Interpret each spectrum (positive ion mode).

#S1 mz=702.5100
++++ [50-100%]: 573.488 [C37H65O4+] | ++ [5-20%]: 81.070 [C6H9+]	83.085 [C6H11+]	93.069 [C7H9+]	95.085 [C7H11+]	121.101 [C9H13+]	158.964	169.026 [C4H10O5P+]	226.951 | + [0-5%]: 107.086 [C8H11+]
-> Composition C38H73NO8P+; not identified further. Likely class: Glycerophospholipids. A better scan would help confirm this. Eluted at 7.3 min.

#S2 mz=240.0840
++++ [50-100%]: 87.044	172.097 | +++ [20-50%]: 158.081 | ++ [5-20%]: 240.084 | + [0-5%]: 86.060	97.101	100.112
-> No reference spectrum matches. Candidate ion formulas, none certain: C9H15NNaO5+ 0.20. Low-mass fragments fit 158.081 C7H12NO3+, 87.044 C4H7O2+. Eluted at 7.3 min.

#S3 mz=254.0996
++++ [50-100%]: 87.044 [C4H7O2+]	172.097 [C8H14NO3+] | ++ [5-20%]: 194.079 [C8H13NNaO3+]	254.100 [C10H17NNaO5+ precursor] | + [0-5%]: 86.060	101.060	186.112
-> Tentatively 2-[acetyl(2-acetyloxyethyl)amino]ethyl acetate, CC(=O)OCCN(CCOC(C)=O)C(C)=O (C10H17NO5, [M+Na]+). Likely class: Carboxylic acids and derivatives. Eluted at 7.3 min.
Structure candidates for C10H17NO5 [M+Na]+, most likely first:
- 2-[acetyl(2-acetyloxyethyl)amino]ethyl acetate, CC(=O)OCCN(CCOC(C)=O)C(C)=O, p=0.65
- not listed, p=0.35

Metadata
Mass spectrometer: Q-Exactive
Run type: blank
Data set: Corn Time Laps II
